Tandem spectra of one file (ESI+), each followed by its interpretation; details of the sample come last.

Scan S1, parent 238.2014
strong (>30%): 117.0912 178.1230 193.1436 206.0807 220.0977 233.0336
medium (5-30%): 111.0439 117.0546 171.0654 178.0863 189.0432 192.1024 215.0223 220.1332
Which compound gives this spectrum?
Tentative composition C11H28NO4+. Retention 206 s.

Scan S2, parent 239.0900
strong (>30%): 107.0468 [C5H8NaO+ (C5H8O4 lost)] 193.0838 [C9H14NaO3+ (CH2O2 lost)] 239.0894 [C10H16NaO5+ (precursor)]
medium (5-30%): 102.9851 105.0701 [C8H9+ (C2H7NaO5 lost)] 125.0211 [C4H6NaO3+ (C6H10O2 lost)] 133.0650 [C9H9O+ (CH7NaO4 lost)] 135.0109 147.0802 [C10H11O+ (H5NaO4 lost)] 151.0756 [C9H11O2+ (CH5NaO3 lost)] 175.0755 177.0887 [C9H14NaO2+ (CH2O3 lost)] 179.0701 [C10H11O3+ (H5NaO2 lost)] 221.0769
Annotation?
Likely formula C10H16O5 ([M+Na]+, ion C10H16NaO5+). This scan alone may not settle the call. Retention 207 s.

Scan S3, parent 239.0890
strong (>30%): 193.0839 [C9H14NaO3+ (CH2O2 lost)] 239.0887 [C10H16NaO5+ (precursor)]
medium (5-30%): 179.0693 221.0783 [C10H14NaO4+ (H2O lost)]
weak (<5%): 119.0856 123.0804 133.0651 [C9H9O+ (CH7NaO4 lost)] 147.0806 [C10H11O+ (H5NaO4 lost)] 151.0749 [C9H11O2+ (CH5NaO3 lost)] 161.0963 175.1116 179.1061 179.1182 221.1170
Identity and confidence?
Likely formula C10H16O5 ([M+Na]+, ion C10H16NaO5+). Retention 213 s.

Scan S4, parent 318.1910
strong (>30%): 97.1011 [C7H13+] 115.0756 [C6H11O2+]
medium (5-30%): 93.0699 [C7H9+] 95.0490 [C6H7O+] 97.0646 [C6H9O+] 121.1014 [C9H13+ (C6H15NO6 lost)] 125.0599 [C7H9O2+ (C8H19NO4 lost)] 137.0967 [C9H13O+ (C6H15NO5 lost)] 205.0862 [C12H13O3+ (C3H15NO3 lost)] 237.1120 [C13H17O4+ (C2H11NO2 lost)] 255.1229 [C13H19O5+ (C2H9NO lost)] 283.1175 300.1322 300.1950
What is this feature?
Tentative composition C15H28NO6+. This scan alone may not settle the call. Retention 214 s.

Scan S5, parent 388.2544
strong (>30%): 89.0598 [C4H9O2+ (*CCOCCO)] 133.0860 [C6H13O3+ (*CCOCCOCCO)]
medium (5-30%): 177.1124 [C8H17O4+ (*CCOCCOCCOCCO)] 289.1068 307.1186 335.1140 353.1236 371.2278 [C16H35O9+ (NH3 lost)]
weak (<5%): 121.0648 [C8H9O+] 189.0906 [C12H13O2+ (C4H25NO7 lost)] 318.8151 325.0875 335.0756 353.1608
Which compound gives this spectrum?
Likely Octaethylene glycol, OCCOCCOCCOCCOCCOCCOCCOCCO (C16H34O9, [M+NH4]+). Class: Organooxygen compounds. Retention 215 s.
Ranked candidates for C16H34O9 [M+NH4]+: Octaethylene glycol, OCCOCCOCCOCCOCCOCCOCCOCCO: 0.88 | none of these: 0.12

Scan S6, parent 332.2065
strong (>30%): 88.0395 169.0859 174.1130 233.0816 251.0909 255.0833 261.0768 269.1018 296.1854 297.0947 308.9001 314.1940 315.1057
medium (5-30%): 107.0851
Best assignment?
Tentative composition C16H30NO6+. This scan alone may not settle the call. Retention 217 s.

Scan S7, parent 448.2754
strong (>30%): 87.0442 [C4H7O2+]
medium (5-30%): 89.0599 [C4H9O2+] 95.0491 [C6H7O+] 113.0597 [C6H9O2+] 131.0703 [C6H11O3+] 133.0860 [C6H13O3+] 175.0969 [C8H15O4+]
weak (<5%): 117.0909 157.0861 177.1125 201.1125 219.1232 [C10H19O5+] 395.2287 [C18H35O9+ (2 H2O + NH3 lost)]
What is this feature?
Tentative composition C18H42NO11+. Retention 218 s.

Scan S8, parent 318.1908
strong (>30%): 115.0757 [C6H11O2+] 245.1790 265.1072
medium (5-30%): 97.0649 [C6H9O+] 109.0650 [C7H9O+] 111.0445 [C6H7O2+] 112.0759 [C6H10NO+] 114.0916 [C6H12NO+] 155.0703 [C8H11O3+ (C7H17NO3 lost)] 237.1120 [C13H17O4+ (C2H11NO2 lost)] 255.1239 [C13H19O5+ (C2H9NO lost)] 283.1167 300.1357 301.1277
Annotation?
Tentative composition C15H28NO6+. This scan alone may not settle the call. Retention 228 s.

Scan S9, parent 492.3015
strong (>30%): 87.0442 [C4H7O2+]
medium (5-30%): 89.0598 [C4H9O2+] 113.0597 [C6H9O2+] 131.0704 [C6H11O3+] 133.0861 [C6H13O3+] 175.0964 [C8H15O4+]
weak (<5%): 95.0493 [C6H7O+] 117.0910 157.0859 [C8H13O3+] 177.1124 [C8H17O4+] 219.1231 439.2557 447.3461
What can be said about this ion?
[M+NH4]+ of C20H42O12; a weak lead is OCCOCCOCCOCCOCCOOCCOCCOCCOCCOCCO or something close to it. Retention 231 s.
Ranked candidates for C20H42O12 [M+NH4]+: OCCOCCOCCOCCOCCOOCCOCCOCCOCCOCCO: 0.20 | none of these: 0.80

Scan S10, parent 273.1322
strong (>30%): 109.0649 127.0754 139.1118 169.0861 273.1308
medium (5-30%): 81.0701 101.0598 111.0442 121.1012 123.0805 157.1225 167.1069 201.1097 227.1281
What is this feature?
Neutral losses: C6H10O4 to 127.0754. Ranked ion formulas (unconfirmed): C13H21O6+ 0.86. Top candidate: [M+H]+ of C13H20O6. Under C13H21O6+: fragments: 227.1281 C12H19O4+, 169.0861 C9H13O3+, 167.1069 C10H15O2+, 157.1225 C9H17O2+, 139.1118 C9H15O+, 127.0754 C7H11O2+, 123.0805 C8H11O+, 121.1012 C9H13+, 111.0442 C6H7O2+, 109.0649 C7H9O+, 101.0598 C5H9O2+, 81.0701 C6H9+. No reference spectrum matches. Retention 233 s.

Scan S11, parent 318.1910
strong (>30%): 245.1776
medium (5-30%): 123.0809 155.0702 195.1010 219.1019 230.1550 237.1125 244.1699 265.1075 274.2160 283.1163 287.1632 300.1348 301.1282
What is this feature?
Ion formula C15H28NO6+; adduct and structure open. This scan alone may not settle the call. Retention 235 s.

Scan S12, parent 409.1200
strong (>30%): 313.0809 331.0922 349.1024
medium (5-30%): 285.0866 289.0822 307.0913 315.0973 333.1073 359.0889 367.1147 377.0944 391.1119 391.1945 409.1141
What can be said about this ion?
Neutral losses: CH4O to 377.0944. Ranked ion formulas (unconfirmed): C16H22N2NaO9+ 0.29. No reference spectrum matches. Retention 236 s.

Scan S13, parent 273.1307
strong (>30%): 273.1308 [C11H22NaO6+ (precursor)]
medium (5-30%): 201.1098 [C8H18NaO4+ (C3H4O2 lost)]
weak (<5%): 81.0337 [C5H5O+ (C6H17NaO5 lost)] 101.0597 [C5H9O2+ (C6H13NaO4 lost)] 109.0648 [C7H9O+ (C4H13NaO5 lost)] 111.0443 [C6H7O2+ (C5H15NaO4 lost)] 113.0597 [C6H9O2+ (C5H13NaO4 lost)] 121.1015 [C9H13+ (C2H9NaO6 lost)] 123.0805 [C8H11O+ (C3H11NaO5 lost)] 127.0756 [C7H11O2+ (C4H11NaO4 lost)] 139.1119 [C9H15O+ (C2H7NaO5 lost)] 167.1070 [C10H15O2+ (CH7NaO4 lost)] 169.0861 [C9H13O3+ (C2H9NaO3 lost)] 215.1265 [C9H20NaO4+ (C2H2O2 lost)]
Which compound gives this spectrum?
Likely formula C11H22O6 ([M+Na]+, ion C11H22NaO6+). Retention 236 s.

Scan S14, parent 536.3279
strong (>30%): 87.0442 [C4H7O2+] 89.0598 [C4H9O2+]
medium (5-30%): 113.0597 [C6H9O2+] 131.0704 [C6H11O3+] 133.0861 [C6H13O3+] 175.0974 [C8H15O4+] 177.1128 [C8H17O4+]
weak (<5%): 95.0493 [C6H7O+] 117.0911 157.0864 [C8H13O3+] 201.1121 219.1233 447.3485
Annotation?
Likely formula C22H46O13 ([M+NH4]+, ion C22H50NO13+). Retention 246 s.

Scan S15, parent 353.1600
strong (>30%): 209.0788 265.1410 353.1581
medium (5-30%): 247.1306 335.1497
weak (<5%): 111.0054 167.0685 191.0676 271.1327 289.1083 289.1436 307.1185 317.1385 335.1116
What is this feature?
Ion formula C18H25O7+; adduct and structure open. This scan alone may not settle the call. Retention 247 s.

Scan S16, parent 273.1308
strong (>30%): 169.0861 [C9H13O3+ (C2H9NaO3 lost)] 273.1310 [C11H22NaO6+ (precursor)]
medium (5-30%): 101.0599 [C5H9O2+ (C6H13NaO4 lost)] 109.0650 [C7H9O+ (C4H13NaO5 lost)] 111.0442 [C6H7O2+ (C5H15NaO4 lost)] 114.0917 121.1012 [C9H13+ (C2H9NaO6 lost)] 123.0804 [C8H11O+ (C3H11NaO5 lost)] 127.0754 [C7H11O2+ (C4H11NaO4 lost)] 139.1119 [C9H15O+ (C2H7NaO5 lost)] 167.1067 [C10H15O2+ (CH7NaO4 lost)] 191.1067 224.1283 256.1546
Identity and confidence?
Tentative composition C11H22NaO6+. This scan alone may not settle the call. Retention 248 s.

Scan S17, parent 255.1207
strong (>30%): 255.1204 [C11H20NaO5+ (precursor)]
medium (5-30%): 109.0649 [C7H9O+ (C4H11NaO4 lost)] 111.0442 [C6H7O2+ (C5H13NaO3 lost)] 123.0807 [C8H11O+ (C3H9NaO4 lost)] 139.0760 [C8H11O2+ (C3H9NaO3 lost)] 149.0964 [C10H13O+ (CH7NaO4 lost)] 177.0548 177.0914 [C11H13O2+ (H7NaO3 lost)] 191.1066 195.1015 [C11H15O3+ (H5NaO2 lost)] 209.1167 219.1012 237.1120 238.1238
What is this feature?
Tentative composition C11H20NaO5+. Another ion of the same compound would help confirm this. Retention 250 s.

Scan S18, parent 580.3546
strong (>30%): 87.0442 [C4H7O2+] 89.0598 [C4H9O2+]
medium (5-30%): 113.0598 [C6H9O2+] 117.0912 [C6H13O2+] 131.0704 [C6H11O3+] 133.0862 [C6H13O3+] 157.0861 [C8H13O3+]
weak (<5%): 95.0492 [C6H7O+] 175.0967 [C8H15O4+] 177.1123 [C8H17O4+] 219.1232 447.3475
What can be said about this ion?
Tentative composition C24H54NO14+. Class: Organooxygen compounds. Retention 256 s.
Ranked candidates for C24H50O14 [M+NH4]+: OCCOCCOCCOCCOCCOCCOCCOCCOCCOCCOCCOCCOO: 0.20 | OCCOCCOCCOCCOCCOCCOOCCOCCOCCOCCOCCOCCO: 0.04 | none of these: 0.76

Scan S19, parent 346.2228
strong (>30%): 102.0552 [C4H8NO2+] 120.0656 [C4H10NO3+] 311.1120
medium (5-30%): 93.0700 [C7H9+] 105.0700 [C8H9+] 109.0648 [C7H9O+] 121.1016 [C9H13+] 135.0809 [C9H11O+] 153.0902 155.0705 [C8H11O3+ (C9H21NO3 lost)] 169.0861 [C9H13O3+ (C8H19NO3 lost)] 265.1074 293.1017 293.1406
Annotation?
Likely formula C17H31NO6 ([M+H]+, ion C17H32NO6+). Retention 259 s.
Ranked candidates for C17H31NO6 [M+H]+: CC(O)C(NC(=O)CCCCCCCCCCCC(=O)O)C(=O)O: 0.30 | COC(=O)CCCCCCCCCCC(=O)NC(C(=O)O)C(C)O: 0.26 | none of these: 0.44

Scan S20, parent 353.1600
strong (>30%): 353.1580 [C18H25O7+ (precursor)]
medium (5-30%): 154.0866 173.0967 [C12H13O+ (C6H12O6 lost)] 201.0913 [C13H13O2+ (C5H12O5 lost)] 215.1071 [C14H15O2+ (C4H10O5 lost)] 243.1023 [C15H15O3+ (C3H10O4 lost)] 243.1383 [C16H19O2+ (C2H6O5 lost)] 271.1327 [C17H19O3+ (CH6O4 lost)] 289.1076 [C16H17O5+ (C2H8O2 lost)] 289.1440 [C17H21O4+ (CH2O2 + H2O lost)] 307.1175 [C16H19O6+ (C2H6O lost)] 317.1388 [C18H21O5+ (2 H2O lost)] 335.1129 335.1505 [C18H23O6+ (H2O lost)]
Best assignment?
Likely formula C18H24O7 ([M+H]+, ion C18H25O7+). Retention 262 s.

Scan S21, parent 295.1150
strong (>30%): 117.0548 [C5H9O3+ (C8H11NaO3 lost)] 295.1153 [C13H20NaO6+ (precursor)]
medium (5-30%): 103.0390 [C4H7O3+ (C9H13NaO3 lost)] 103.0754 [C5H11O2+ (C8H9NaO4 lost)] 113.0598 [C6H9O2+ (C7H11NaO4 lost)] 175.0759 [C11H11O2+ (C2H9NaO4 lost)] 189.0911 [C12H13O2+ (CH7NaO4 lost)] 191.0682 [C9H12NaO3+ (C4H8O3 lost)] 203.1073 [C13H15O2+ (H5NaO4 lost)] 217.1224 231.1021 231.1376 249.1105 [C12H18NaO4+ (CH2O2 lost)] 277.1071
Identity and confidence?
Tentative composition C13H20NaO6+. This scan alone may not settle the call. Retention 264 s.

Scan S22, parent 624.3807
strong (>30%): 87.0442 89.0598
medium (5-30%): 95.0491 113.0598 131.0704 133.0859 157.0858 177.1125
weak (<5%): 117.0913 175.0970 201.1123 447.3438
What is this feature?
Fragments with one fitting formula: 131.0704 C6H11O3+, 113.0598 C6H9O2+, 95.0491 C6H7O+, 89.0598 C4H9O2+, 87.0442 C4H7O2+. Formula: undetermined. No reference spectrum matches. Retention 267 s.

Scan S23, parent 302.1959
strong (>30%): 139.0755 [C8H11O2+ (C7H17NO3 lost)] 221.1178 [C13H17O3+ (C2H11NO2 lost)] 267.1217
medium (5-30%): 97.0649 [C6H9O+] 107.0856 [C8H11+ (C7H17NO5 lost)] 111.0443 [C6H7O2+ (C9H21NO3 lost)] 113.0599 [C6H9O2+ (C9H19NO3 lost)] 123.0806 [C8H11O+ (C7H17NO4 lost)] 203.1068 [C13H15O2+ (C2H13NO3 lost)] 207.1012 [C12H15O3+ (C3H13NO2 lost)] 209.1171 [C12H17O3+ (C3H11NO2 lost)] 225.1118 [C12H17O4+ (C3H11NO lost)] 239.1285 [C13H19O4+ (C2H9NO lost)] 249.1142
Which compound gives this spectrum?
Ion formula C15H28NO5+; adduct and structure open. This scan alone may not settle the call. Retention 299 s.

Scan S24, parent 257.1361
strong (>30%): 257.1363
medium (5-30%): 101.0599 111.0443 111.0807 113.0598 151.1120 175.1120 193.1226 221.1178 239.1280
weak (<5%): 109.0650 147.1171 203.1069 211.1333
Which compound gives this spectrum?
Fragments with one fitting formula: 147.1171 C11H15+, 101.0599 C5H9O2+. Formula: undetermined. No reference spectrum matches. Retention 300 s.

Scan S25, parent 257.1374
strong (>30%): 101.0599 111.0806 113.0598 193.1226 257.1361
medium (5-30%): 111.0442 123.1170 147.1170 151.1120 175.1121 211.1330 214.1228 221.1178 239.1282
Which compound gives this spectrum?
Neutral losses: H2O to 239.1282, CH2O2 to 211.1330, CH2O2 + H2O to 193.1226, C6H10O4 to 111.0806. Ranked ion formulas (unconfirmed): C13H21O5+ 0.87. Top candidate: [M+H]+ of C13H20O5. Under C13H21O5+: main product ions: 239.1282 C13H19O4+, 221.1178 C13H17O3+, 211.1330 C12H19O3+, 193.1226 C12H17O2+, 175.1121 C12H15O+, 151.1120 C10H15O+, 147.1170 C11H15+, 123.1170 C9H15+, 113.0598 C6H9O2+, 111.0806 C7H11O+, 111.0442 C6H7O2+, 101.0599 C5H9O2+. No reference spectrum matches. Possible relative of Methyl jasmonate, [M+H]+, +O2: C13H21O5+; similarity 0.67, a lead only. Retention 307 s.

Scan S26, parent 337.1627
strong (>30%): 249.1465 [C13H22NaO3+ (C3H4O3 lost)] 337.1628 [C16H26NaO6+ (precursor)]
medium (5-30%): 193.0839 [C9H14NaO3+ (C7H12O3 lost)] 209.0791 [C9H14NaO4+ (C7H12O2 lost)] 277.1411 [C14H22NaO4+ (C2H4O2 lost)] 319.1529 [C16H24NaO5+ (H2O lost)]
weak (<5%): 123.0807 [C8H11O+] 231.1373 [C15H19O2+ (CH7NaO4 lost)] 273.1130 273.1484 291.1229 291.1575 [C15H24NaO4+ (CH2O2 lost)] 301.1419 319.1173
Best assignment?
Tentative composition C16H26NaO6+. This scan alone may not settle the call. Retention 307 s.

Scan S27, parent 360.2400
strong (>30%): 109.0650 [C7H9O+] 169.0865 [C9H13O3+ (C9H21NO3 lost)] 299.1824
medium (5-30%): 102.0553 107.0856 [C8H11+] 123.0802 [C8H11O+] 127.0754 [C7H11O2+] 155.0697 [C8H11O3+] 163.0759 [C10H11O2+ (C8H23NO4 lost)] 241.1409 261.1140 297.1313 307.1518 325.1297
Which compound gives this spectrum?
Tentative composition C18H34NO6+. This scan alone may not settle the call. Retention 309 s.

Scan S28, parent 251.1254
strong (>30%): 251.1259 [C12H20NaO4+ (precursor)]
medium (5-30%): 95.0494 [C6H7O+ (C6H13NaO3 lost)] 163.1098 [C9H16NaO+ (C3H4O3 lost)] 189.1261 [C11H18NaO+ (CH2O3 lost)] 205.1211 [C11H18NaO2+ (CH2O2 lost)] 225.0552 233.1157 [C12H18NaO3+ (H2O lost)]
weak (<5%): 111.0057 [C3H4NaO3+ (C9H16O lost)] 123.0806 [C8H11O+ (C4H9NaO3 lost)] 145.1015 [C11H13+ (CH7NaO4 lost)] 187.1121 191.0688 [C9H12NaO3+ (C3H8O lost)] 191.1065 [C12H15O2+ (H5NaO2 lost)] 233.0362
Annotation?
Likely formula C12H20O4 ([M+Na]+, ion C12H20NaO4+). Retention 312 s.

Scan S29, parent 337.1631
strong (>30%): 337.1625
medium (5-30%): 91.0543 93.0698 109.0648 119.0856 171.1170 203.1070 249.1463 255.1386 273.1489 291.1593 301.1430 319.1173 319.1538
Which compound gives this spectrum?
Neutral losses: H2O to 319.1538, 2 H2O to 301.1430. Ranked ion formulas (unconfirmed): C18H25O6+ 0.74. Top candidate: [M+H]+ of C18H24O6. Under C18H25O6+: fragment formulas: 319.1538 C18H23O5+, 301.1430 C18H21O4+, 291.1593 C17H23O4+, 273.1489 C17H21O3+, 255.1386 C17H19O2+, 203.1070 C13H15O2+, 171.1170 C13H15+, 119.0856 C9H11+, 109.0648 C7H9O+, 93.0698 C7H9+, 91.0543 C7H7+. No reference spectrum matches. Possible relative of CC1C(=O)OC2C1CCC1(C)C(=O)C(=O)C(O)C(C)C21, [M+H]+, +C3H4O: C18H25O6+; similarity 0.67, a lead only. Retention 341 s.

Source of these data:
Organism or sample type: Pseudo-nitzschia delicatissima
Instrument: Q-Exactive
Sample: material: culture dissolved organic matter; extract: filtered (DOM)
Study: Pseudonitzschia Metabolomes
Accession: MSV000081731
